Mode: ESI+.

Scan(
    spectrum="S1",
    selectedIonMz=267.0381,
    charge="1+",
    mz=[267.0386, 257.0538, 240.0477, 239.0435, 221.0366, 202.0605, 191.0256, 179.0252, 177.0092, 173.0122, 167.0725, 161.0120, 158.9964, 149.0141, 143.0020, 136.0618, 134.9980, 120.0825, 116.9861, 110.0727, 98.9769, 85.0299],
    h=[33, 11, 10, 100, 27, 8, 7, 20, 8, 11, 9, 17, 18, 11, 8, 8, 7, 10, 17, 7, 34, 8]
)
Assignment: Reads as metal adduct ion. RT = 41 s

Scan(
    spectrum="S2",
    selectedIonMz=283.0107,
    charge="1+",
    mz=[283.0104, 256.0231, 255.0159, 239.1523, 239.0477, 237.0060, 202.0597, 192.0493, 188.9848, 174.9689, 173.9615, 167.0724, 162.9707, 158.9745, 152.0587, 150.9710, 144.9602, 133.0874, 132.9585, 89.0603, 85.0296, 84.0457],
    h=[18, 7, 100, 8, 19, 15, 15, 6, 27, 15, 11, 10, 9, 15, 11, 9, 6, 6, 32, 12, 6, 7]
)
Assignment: Mass differences fit CO to 255.0159, CH2O2 to 237.0060. Low-mass fragments fit 89.0603 C4H9O2+. Ranked ion formulas (unconfirmed): C6H14NaO7P2+ 0.25. RT = 45 s

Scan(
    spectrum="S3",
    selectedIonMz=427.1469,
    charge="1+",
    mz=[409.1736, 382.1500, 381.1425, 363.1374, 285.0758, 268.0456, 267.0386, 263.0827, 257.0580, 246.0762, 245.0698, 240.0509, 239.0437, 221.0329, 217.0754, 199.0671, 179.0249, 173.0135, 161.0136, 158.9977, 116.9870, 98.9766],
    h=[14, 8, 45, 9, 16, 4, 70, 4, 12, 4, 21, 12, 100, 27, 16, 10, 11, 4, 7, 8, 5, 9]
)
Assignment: Probably not a sample metabolite as such: iron adduct ion, FeC16H32N2O6Na+. RT = 58 s

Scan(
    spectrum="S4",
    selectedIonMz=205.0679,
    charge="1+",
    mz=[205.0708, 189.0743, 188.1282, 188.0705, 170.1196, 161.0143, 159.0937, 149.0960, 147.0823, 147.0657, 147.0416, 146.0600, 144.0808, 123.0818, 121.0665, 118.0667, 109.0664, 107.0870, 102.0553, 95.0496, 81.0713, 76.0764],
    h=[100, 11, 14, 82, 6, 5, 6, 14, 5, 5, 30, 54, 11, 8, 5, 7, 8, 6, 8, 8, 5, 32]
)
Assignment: Low-mass fragments fit 144.0808 C10H10N+, 95.0496 C6H7O+. RT = 86 s

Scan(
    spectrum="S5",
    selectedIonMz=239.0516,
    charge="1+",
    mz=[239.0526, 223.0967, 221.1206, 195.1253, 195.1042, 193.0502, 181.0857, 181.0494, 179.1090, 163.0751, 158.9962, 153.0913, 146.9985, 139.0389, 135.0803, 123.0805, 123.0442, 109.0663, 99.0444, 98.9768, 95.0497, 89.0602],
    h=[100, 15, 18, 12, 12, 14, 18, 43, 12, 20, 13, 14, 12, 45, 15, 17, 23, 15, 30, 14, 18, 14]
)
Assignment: Low-mass fragments fit 139.0389 C7H7O3+, 123.0442 C7H7O2+, 99.0444 C5H7O2+. RT = 98 s

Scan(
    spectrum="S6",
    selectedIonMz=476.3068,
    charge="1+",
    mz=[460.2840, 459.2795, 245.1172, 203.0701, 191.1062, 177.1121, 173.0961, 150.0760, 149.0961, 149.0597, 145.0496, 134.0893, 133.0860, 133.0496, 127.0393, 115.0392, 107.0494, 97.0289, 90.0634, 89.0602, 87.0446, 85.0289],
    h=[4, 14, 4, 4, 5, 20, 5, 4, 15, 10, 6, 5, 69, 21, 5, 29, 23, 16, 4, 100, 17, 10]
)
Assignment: Mass differences fit NH3 to 459.2795. Likely decaethylene glycol, OCCOCCOCCOCCOCCOCCOCCOCCOCCOCCO (C20H42O11, [M+NH4]+). Likely class: Organooxygen compounds. RT = 137 s.
Chance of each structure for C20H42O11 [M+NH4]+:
  decaethylene glycol, OCCOCCOCCOCCOCCOCCOCCOCCOCCOCCO 0.84
  other 0.16

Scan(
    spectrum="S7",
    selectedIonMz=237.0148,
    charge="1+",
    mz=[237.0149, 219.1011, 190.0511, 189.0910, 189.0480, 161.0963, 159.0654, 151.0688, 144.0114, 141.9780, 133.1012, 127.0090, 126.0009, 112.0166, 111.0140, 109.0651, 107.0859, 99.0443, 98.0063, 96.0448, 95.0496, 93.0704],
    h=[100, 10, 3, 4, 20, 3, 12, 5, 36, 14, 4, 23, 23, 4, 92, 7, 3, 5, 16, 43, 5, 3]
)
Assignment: Ion formula probably C10H9N2OS2+. RT = 155 s.
Chance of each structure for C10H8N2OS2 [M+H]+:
  1-oxido-2-(pyridin-2-yldisulfanyl)pyridin-1-ium, [O-][n+]1ccccc1SSc1ccccn1 0.16
  2-pyridin-2-ylsulfinylsulfanylpyridine, [O-][S+](Sc1ccccn1)c1ccccn1 0.07
  other 0.77

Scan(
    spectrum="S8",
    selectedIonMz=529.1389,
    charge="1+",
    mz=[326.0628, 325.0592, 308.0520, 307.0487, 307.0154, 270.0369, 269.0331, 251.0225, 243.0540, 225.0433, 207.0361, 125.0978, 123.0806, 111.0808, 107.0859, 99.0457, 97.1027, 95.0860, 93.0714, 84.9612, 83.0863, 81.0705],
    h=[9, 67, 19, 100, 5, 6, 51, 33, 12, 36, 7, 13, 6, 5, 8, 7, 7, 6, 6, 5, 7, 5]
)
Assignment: Low-mass fragments fit 107.0859 C8H11+, 95.0860 C7H11+, 83.0863 C6H11+. RT = 267 s

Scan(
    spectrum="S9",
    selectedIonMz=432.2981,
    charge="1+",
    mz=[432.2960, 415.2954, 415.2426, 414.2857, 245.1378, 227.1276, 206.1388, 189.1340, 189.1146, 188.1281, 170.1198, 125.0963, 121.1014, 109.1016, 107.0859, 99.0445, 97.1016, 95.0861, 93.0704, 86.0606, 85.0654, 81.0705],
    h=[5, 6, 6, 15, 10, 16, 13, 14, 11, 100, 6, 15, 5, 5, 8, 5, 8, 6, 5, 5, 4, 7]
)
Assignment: Low-mass fragments fit 107.0859 C8H11+, 97.1016 C7H13+, 81.0705 C6H9+. RT = 271 s

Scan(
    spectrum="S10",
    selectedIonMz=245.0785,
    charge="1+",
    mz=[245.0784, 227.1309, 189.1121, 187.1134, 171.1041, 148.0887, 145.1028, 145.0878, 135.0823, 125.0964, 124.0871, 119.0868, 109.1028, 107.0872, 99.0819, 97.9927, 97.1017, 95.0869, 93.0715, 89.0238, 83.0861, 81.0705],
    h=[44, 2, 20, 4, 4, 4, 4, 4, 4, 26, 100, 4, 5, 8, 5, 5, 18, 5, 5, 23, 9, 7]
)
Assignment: Ion formula C12H14NaO4+; adduct and structure open. Another ion of the same compound would help confirm this. RT = 271 s

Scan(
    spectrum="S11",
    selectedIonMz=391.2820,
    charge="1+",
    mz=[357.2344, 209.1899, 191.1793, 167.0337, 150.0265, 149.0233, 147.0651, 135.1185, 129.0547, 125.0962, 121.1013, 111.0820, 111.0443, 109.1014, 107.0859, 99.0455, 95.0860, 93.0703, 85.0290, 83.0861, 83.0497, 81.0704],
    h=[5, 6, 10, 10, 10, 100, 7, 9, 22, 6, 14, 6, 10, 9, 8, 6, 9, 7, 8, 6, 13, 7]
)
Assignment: Low-mass fragments fit 129.0547 C6H9O3+, 121.1013 C9H13+, 83.0497 C5H7O+. Ranked ion formulas (unconfirmed): C22H40NaO4+ 0.09. RT = 299 s

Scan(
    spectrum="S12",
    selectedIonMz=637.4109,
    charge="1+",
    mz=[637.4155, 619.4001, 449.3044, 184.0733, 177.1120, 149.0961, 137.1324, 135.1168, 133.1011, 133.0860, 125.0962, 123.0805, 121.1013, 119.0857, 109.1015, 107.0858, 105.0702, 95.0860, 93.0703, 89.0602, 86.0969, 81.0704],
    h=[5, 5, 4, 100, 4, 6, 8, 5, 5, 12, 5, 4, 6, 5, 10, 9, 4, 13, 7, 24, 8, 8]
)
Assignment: Low-mass fragments fit 133.0860 C6H13O3+, 95.0860 C7H11+, 89.0602 C4H9O2+. Possible markers: 89.0602 (polyethylene glycol unit). RT = 324 s

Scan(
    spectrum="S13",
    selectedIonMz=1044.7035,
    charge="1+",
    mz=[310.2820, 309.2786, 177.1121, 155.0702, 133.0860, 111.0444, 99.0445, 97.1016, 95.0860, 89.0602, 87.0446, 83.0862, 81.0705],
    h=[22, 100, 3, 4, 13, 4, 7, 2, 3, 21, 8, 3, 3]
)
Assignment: Ion formula probably C52H102NO19+. RT = 346 s

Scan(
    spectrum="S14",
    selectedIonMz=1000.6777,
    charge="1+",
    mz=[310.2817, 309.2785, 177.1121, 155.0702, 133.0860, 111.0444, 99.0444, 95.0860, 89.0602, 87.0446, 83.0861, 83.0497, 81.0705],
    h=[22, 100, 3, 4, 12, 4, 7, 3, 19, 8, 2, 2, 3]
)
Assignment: Ion formula probably C48H99NNaO18+. Another ion of the same compound would help confirm this. RT = 347 s

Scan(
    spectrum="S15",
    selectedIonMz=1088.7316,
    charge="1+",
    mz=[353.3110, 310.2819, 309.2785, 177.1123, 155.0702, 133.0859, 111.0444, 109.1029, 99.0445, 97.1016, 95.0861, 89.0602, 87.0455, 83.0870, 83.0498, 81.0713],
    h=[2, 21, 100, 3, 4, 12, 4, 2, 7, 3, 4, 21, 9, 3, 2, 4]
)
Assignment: Ion formula probably C52H107NNaO20+. Another ion of the same compound would help confirm this. RT = 347 s

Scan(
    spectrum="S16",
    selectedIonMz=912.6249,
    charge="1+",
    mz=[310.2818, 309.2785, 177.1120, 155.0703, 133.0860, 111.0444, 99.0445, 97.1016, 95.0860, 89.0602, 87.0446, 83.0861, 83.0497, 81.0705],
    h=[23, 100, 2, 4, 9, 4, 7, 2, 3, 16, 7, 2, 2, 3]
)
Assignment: Ion C46H90NO16+, likely [M+NH4]+ of C46H86O16; structure open. RT = 348 s

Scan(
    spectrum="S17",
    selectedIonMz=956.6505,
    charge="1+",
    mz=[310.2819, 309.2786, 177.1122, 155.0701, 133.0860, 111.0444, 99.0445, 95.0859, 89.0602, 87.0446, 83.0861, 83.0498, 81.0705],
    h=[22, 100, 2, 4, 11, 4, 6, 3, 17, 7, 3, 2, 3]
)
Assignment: Ion formula probably C48H94NO17+. RT = 348 s

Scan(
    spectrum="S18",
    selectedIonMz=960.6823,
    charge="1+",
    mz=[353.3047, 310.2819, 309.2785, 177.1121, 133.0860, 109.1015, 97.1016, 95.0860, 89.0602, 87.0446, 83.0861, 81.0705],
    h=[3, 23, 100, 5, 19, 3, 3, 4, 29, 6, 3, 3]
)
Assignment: Ion formula probably C48H98NO17+. Another ion of the same compound would help confirm this. RT = 349 s

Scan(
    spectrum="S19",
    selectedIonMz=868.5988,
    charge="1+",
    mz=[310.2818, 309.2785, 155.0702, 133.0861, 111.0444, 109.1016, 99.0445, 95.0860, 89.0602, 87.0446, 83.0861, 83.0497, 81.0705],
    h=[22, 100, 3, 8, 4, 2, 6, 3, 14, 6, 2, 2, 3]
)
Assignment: Ion formula probably C44H86NO15+. RT = 349 s

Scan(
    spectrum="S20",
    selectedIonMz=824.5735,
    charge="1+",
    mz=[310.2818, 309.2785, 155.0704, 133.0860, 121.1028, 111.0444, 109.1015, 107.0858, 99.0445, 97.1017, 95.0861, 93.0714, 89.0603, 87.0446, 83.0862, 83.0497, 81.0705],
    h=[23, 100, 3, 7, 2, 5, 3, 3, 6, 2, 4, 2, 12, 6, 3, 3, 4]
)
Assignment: Ion formula probably C42H82NO14+. RT = 350 s

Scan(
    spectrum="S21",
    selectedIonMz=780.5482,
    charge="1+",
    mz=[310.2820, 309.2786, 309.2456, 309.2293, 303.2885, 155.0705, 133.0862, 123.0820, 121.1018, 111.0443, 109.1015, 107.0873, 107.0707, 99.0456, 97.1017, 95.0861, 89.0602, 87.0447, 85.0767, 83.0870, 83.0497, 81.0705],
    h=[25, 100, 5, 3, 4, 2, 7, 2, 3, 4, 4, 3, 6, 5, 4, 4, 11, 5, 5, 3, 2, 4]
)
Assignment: Ion C40H78NO13+, likely [M+NH4]+ of C40H74O13; structure open. RT = 350 s

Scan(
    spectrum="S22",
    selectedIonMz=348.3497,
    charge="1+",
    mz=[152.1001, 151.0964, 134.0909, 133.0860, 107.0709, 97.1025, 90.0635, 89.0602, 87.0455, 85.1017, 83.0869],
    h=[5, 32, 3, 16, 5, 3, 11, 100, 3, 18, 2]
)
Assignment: Low-mass fragments fit 133.0860 C6H13O3+, 89.0602 C4H9O2+, 85.1017 C6H13+. Possible markers: 133.0860 (polyethylene glycol unit), 89.0602 (polyethylene glycol unit). RT = 352 s

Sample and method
Listed for the study as a whole: Homo sapiens, environmental samples
MS platform: Orbitrap (Q-Exactive)
Study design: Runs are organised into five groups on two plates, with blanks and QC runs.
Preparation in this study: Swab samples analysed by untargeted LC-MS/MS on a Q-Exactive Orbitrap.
Material: swab
